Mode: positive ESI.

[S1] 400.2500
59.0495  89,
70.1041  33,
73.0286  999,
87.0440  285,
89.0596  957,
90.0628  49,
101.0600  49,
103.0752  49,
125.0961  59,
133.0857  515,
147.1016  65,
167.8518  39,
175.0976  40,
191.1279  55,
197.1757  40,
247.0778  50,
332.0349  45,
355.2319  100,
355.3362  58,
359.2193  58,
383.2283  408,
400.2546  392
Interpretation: Small ions: 147.1016 C7H15O3+, 125.0961 C8H13O+, 89.0596 C4H9O2+, 87.0440 C4H7O2+, 73.0286 C3H5O2+. It comes off at 3.7 min.

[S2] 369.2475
55.0545  89 <C4H7+>,
59.0495  115 <C3H7O+>,
67.0545  299 <C5H7+>,
69.0701  116 <C5H9+>,
79.0543  122 <C6H7+>,
81.0699  571 <C6H9+>,
83.0492  110 <C5H7O+>,
89.0596  426 <C4H9O2+>,
93.0698  321 <C7H9+>,
95.0854  999 <C7H11+>,
103.0750  72 <C5H11O2+>,
105.0179  81 <C3H5O4+>,
107.0854  259 <C8H11+>,
109.1010  480 <C8H13+>,
119.0850  90 <C9H11+>,
121.1008  196 <C9H13+>,
123.1165  87 <C9H15+>,
133.0858  246,
133.1009  69,
135.1167  133 <C10H15+>,
147.1010  74 <C7H15O3+>,
147.1163  73 <C11H15+>,
149.1323  402 <C11H17+>,
161.1324  125 <C12H17+>,
163.1478  92 <C12H19+>,
177.1116  114,
191.1424  94 <C13H19O+>,
231.1367  75,
243.1373  138,
259.1325  104,
261.1482  123,
287.1228  71,
305.1353  93,
323.1479  112,
333.1321  97,
351.1421  298
Interpretation: Ion C17H37O8+, likely [M+H]+ of C17H36O8; structure open. Likely class: Organooxygen compounds. A better scan would help confirm this. It comes off at 3.5 min.

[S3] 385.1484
55.0546  46 <C4H7+>,
79.0543  30 <C6H7+>,
81.0699  157 <C6H9+>,
83.0491  86 <C5H7O+>,
95.0853  62 <C7H11+>,
99.0802  118 <C6H11O+>,
105.0697  36 <C8H9+>,
107.0853  27 <C8H11+>,
119.0853  31 <C9H11+>,
123.0801  142 <C8H11O+>,
133.0644  29 <C9H9O+>,
135.0803  26 <C9H11O+>,
147.0801  45 <C10H11O+>,
147.1165  28 <C11H15+>,
151.0751  227 <C9H11O2+>,
163.0748  50 <C10H11O2+>,
165.0907  45 <C10H13O2+>,
169.0856  40 <C9H13O3+>,
175.0750  46 <C11H11O2+>,
179.0700  54 <C10H11O3+>,
181.0855  36 <C10H13O3+>,
191.0698  50 <C11H11O3+>,
193.0854  65 <C11H13O3+>,
203.0698  32 <C12H11O3+>,
209.0804  49 <C11H13O4+>,
211.0958  48 <C11H15O4+>,
219.0649  33 <C12H11O4+>,
221.0805  50 <C12H13O4+>,
227.0910  42 <C11H15O5+>,
237.0752  44 <C12H13O5+>,
255.0859  27 <C12H15O6+>,
257.1002  34,
301.0908  103 <C13H17O8+>,
347.0967  148,
367.1365  26,
385.1472  999 <C18H25O9+ (precursor)>
Interpretation: Tentative composition C18H25O9+. It comes off at 3.7 min.

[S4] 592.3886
59.0495  43 <C3H7O+>,
87.0440  148 <C4H7O2+>,
89.0596  999 <C4H9O2+>,
131.0701  39,
133.0856  575,
175.0959  21,
177.1117  136,
575.3625  99 <C26H55O13+>,
592.3892  286 <C26H58NO13+ (precursor)>
Interpretation: Tentatively OCCOCCOCCOCCOCCOCCCCOCCOCCOCCOCCOCCOCCO or a related isomer (C26H54O13, [M+NH4]+). Likely class: Organooxygen compounds. It comes off at 4.0 min.
Possible structures for C26H54O13 [M+NH4]+ (probability): CCOCCOCCOCCOCCOCCOCCOCCOCCOCCOCCOCCOCCO: 30% | OCCOCCOCCOCCOCCOCCCCOCCOCCOCCOCCOCCOCCO: 5% | none of these: 65%

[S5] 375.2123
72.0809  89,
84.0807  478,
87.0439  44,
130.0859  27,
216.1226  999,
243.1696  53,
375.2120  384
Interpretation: Tentative formulas, best first: C17H31N2O7+ (score 0.85, explains 100%). The first would be C17H30N2O7 as [M+H]+. If C17H31N2O7+: fragments: 243.1696 C12H23N2O3+, 216.1226 C10H18NO4+, 87.0439 C4H7O2+, 84.0807 C5H10N+, 72.0809 C4H10N+. It comes off at 3.5 min.

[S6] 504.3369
59.0494  31,
70.0652  56,
87.0440  120 <C4H7O2+>,
89.0596  999 <C4H9O2+>,
103.0752  23,
116.0705  22,
131.0698  50 <C6H11O3+>,
132.0806  50,
133.0856  671,
147.1012  32,
177.1118  144,
191.1272  22,
213.1230  106,
239.1493  28,
264.1222  113 <C14H18NO4+>,
283.1749  25,
487.3105  302 <C22H47O11+>,
504.3372  508 <C22H50NO11+ (precursor)>
Interpretation: Ion C22H50NO11+, likely [M+NH4]+ of C22H46O11; structure open. It comes off at 3.7 min.
Possible structures for C22H46O11 [M+NH4]+ (probability): CCOCCOCCOCCOCCOCCOCCOCCOCCOCCOCCO: 56% | OCCOCCOCCOCCOCCCCOCCOCCOCCOCCOCCO: 3% | none of these: 41%

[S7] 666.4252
87.0440  213 <C4H7O2+>,
89.0596  999 <C4H9O2+>,
133.0855  716,
177.1119  216,
319.9438  42,
395.1870  46,
417.3285  41,
649.3962  98,
666.4313  289 <C29H64NO15+ (precursor)>
Interpretation: Ion C29H64NO15+, likely [M+NH4]+ of C29H60O15; structure open. It comes off at 3.9 min.
Possible structures for C29H60O15 [M+NH4]+ (probability): COCCOCCOCCOCCOCCOCCOCCOCCOCCOCCOCCOCCOCCOCCO: 16% | OCCOCCOCCOCCOCCOCCOCCCOCCOCCOCCOCCOCCOCCOCCO (in silico): 6% | none of these: 78%

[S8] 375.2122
72.0809  70 <C4H10N+>,
84.0807  443 <C5H10N+>,
87.0440  42 <C4H7O2+>,
130.0860  28,
216.1228  999 <C10H18NO4+>,
243.1699  52 <C12H23N2O3+>,
375.2126  420 <C17H31N2O7+ (precursor)>
Interpretation: Ion C17H31N2O7+, likely [M+H]+ of C17H30N2O7; structure open. A better scan would help confirm this. It comes off at 3.4 min.

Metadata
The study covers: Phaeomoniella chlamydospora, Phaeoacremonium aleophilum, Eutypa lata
Mass spectrometer: Q Exactive
Material: fungal culture extract
Project: Fungal Siderophores
Keywords: Wine, Fungus, Siderophore
Repository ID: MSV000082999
